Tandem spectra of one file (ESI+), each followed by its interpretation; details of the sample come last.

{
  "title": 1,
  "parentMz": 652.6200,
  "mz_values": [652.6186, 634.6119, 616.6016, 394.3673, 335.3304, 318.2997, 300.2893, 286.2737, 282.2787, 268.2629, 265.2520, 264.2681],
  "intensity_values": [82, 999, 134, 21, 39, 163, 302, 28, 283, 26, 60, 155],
  "label": ["precursor", "C41H80NO3+ loss of H2O", "C41H78NO2+ loss of 2 H2O", "", "", "C18H40NO3+", "C18H38NO2+", "", "C18H36NO+", "", "C18H33O+", "C18H34N+"]
}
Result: Tentatively the lipid Cer 41:1;O3 (C41H81NO4, [M+H]+). Estimated probability 0.54. Retention time: 3749 s.

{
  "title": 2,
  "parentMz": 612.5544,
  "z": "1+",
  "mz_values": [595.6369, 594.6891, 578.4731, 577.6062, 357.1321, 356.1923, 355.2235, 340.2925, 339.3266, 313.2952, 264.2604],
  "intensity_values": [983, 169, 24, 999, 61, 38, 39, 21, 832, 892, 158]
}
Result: Ion formula probably C37H74NO5+. Some main peaks are unassigned, so the spectrum may be mixed. Retention time: 3735 s.

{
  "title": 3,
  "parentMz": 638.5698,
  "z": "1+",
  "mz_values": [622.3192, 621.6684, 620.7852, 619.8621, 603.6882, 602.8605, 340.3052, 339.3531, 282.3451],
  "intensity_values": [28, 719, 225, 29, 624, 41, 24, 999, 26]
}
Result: Ion formula C39H76NO5+; adduct and structure open. This scan alone may not settle the call. Some main peaks are unassigned, so the spectrum may be mixed. Retention time: 3748 s.

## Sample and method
Species: Homo sapiens
Mass spectrometer: LTQ Orbitrap Velos
Preparation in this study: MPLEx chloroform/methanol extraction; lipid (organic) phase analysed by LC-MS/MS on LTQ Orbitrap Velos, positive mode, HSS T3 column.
Method: lipidomics, positive mode, LTQ Orbitrap Velos, HSS T3 column
Time: 0 h
Material: primary human airway epithelial cells
Treatment: icMERS-CoV infection
Extract: MPLEx chloroform/methanol, organic phase
Project: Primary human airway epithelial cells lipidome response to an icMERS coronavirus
